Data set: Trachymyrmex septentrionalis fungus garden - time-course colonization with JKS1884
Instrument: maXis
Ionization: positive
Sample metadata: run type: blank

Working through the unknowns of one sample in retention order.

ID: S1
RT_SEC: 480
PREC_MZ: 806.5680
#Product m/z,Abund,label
95.0901,4,
123.1180,3,
146.9846,100,C4H4O4P+
164.9910,5,
184.0754,58,
207.9965,3,
247.2507,4,
437.2063,4,
465.2395,5,C25H38O6P+
467.2556,5,C25H40O6P+
524.3173,4,
577.5154,4,
599.4990,4,
601.5176,12,
602.5249,6,
623.4985,21,
624.5103,20,
625.4684,3,
625.5162,8,
627.5336,7,
718.4583,4,
719.4747,6,
721.4753,4,
747.5004,15,C43H72O8P+
748.4985,8,C42H71NO8P+
749.5302,4,
752.5200,4,
806.5659,18,C46H81NO8P+ precursor
ID: Ion C46H81NO8P+, likely [M+H]+ of C46H80NO8P; structure open. Likely class: Glycerophospholipids. A better scan would help confirm this. Estimated probability 0.87.

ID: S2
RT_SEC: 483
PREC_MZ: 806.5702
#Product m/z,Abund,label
121.1067,6,
146.9843,100,C4H4O4P+
184.0741,74,C5H15NO4P+
185.0816,8,C9H13O4+
208.0014,6,C5H7NO6P+
263.2375,6,C18H31O+
463.2158,7,
465.2471,7,
467.2426,10,C24H38NO6P+•
471.1800,6,
599.5115,6,
601.5189,21,C39H69O4+
602.5154,11,C38H68NO4+
603.5266,5,
605.5464,6,
622.4992,6,
623.5002,41,
624.4979,22,
625.5186,14,
627.5253,11,
719.3934,5,
719.4617,12,
720.4651,7,C40H67NO8P+
747.4949,35,C43H72O8P+
748.5043,16,C43H73O8P+•
749.4945,11,
751.5233,8,
806.5734,40,C46H81NO8P+ precursor
ID: Ion C46H81NO8P+, likely [M+H]+ of C46H80NO8P; structure open. A better scan would help confirm this. Estimated probability 0.83.

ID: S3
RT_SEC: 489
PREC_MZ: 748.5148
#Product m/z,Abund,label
107.0916,7,
149.1355,8,
177.1281,6,C12H17O+
184.0751,100,C5H15NO4P+
185.0782,11,
220.1707,14,C14H22NO+
221.1711,6,
238.1776,7,
239.2381,6,C16H31O+
313.2717,16,
317.2448,12,
318.1483,12,C14H25NO5P+
320.2585,6,C20H34NO2+
339.2869,8,
392.1784,12,
467.3793,6,
491.3766,9,C30H51O5+
507.4008,7,C31H56O3P+
573.4877,64,C37H65O4+
574.4849,25,C36H64NO4+
575.4903,10,
589.4794,6,C37H66O3P+
603.5270,15,C38H69NO4+•
604.5325,13,C38H70NO4+
605.5482,25,
606.5518,11,
607.4889,6,C37H68O4P+
607.5375,6,
ID: Tentative composition C39H75NO10P+. Estimated probability 0.52.

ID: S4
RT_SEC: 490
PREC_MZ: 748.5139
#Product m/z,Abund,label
125.0005,6,C2H6O4P+
149.1343,7,C11H17+
151.1138,8,
180.1401,9,C11H18NO+
184.0750,100,C5H15NO4P+
185.0770,9,
220.1725,20,
221.1761,6,
238.1836,6,
239.2373,11,C16H31O+
282.2796,6,C18H36NO+
313.2720,23,
317.2450,17,
318.1442,15,
336.1557,6,
392.1873,10,
393.1945,6,C21H29O7+
467.3701,7,C28H52O3P+
488.3994,7,C27H54NO6+
507.4081,10,C31H55O5+
573.4883,85,C37H65O4+
574.4861,30,C36H64NO4+
575.4935,9,
589.4790,15,C37H66O3P+
603.5349,11,
604.5405,15,
605.5471,28,
606.5518,13,
ID: A weak lead: PS 33:1, C39H74NO10P, [M+H]+. Estimated probability 0.50.

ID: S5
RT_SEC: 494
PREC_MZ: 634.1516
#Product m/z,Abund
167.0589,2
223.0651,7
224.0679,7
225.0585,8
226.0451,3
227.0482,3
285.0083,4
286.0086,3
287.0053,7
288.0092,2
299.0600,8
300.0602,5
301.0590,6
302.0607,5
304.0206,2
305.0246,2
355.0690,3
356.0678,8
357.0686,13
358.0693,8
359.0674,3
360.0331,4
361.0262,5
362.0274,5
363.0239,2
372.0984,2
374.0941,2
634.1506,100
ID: Ranked ion formulas (unconfirmed): C30H29NNaO13+ (100% of fragment height).

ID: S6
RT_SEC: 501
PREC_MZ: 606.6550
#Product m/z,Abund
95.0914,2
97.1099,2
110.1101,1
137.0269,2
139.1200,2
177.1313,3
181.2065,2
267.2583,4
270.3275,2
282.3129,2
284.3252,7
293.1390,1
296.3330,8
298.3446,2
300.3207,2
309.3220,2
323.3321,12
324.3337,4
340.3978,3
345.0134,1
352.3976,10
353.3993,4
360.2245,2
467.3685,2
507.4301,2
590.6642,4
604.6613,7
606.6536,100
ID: Ranked ion formulas (unconfirmed): C41H84NO+ (43% of fragment height).

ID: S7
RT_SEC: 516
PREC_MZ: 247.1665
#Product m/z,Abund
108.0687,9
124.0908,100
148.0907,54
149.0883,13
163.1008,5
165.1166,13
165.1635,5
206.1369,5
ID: Composition C12H19N6+; not identified further. A better scan would help confirm this. Much of the strong signal is not assigned to this ion.

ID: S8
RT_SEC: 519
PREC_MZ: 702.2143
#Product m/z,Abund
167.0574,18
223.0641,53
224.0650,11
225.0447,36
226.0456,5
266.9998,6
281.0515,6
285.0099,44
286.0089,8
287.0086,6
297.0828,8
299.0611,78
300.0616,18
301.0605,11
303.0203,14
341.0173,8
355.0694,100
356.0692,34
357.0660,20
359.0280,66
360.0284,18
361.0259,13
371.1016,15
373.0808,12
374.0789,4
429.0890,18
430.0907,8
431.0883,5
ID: Likely siloxane background ion. Estimated probability 0.95.
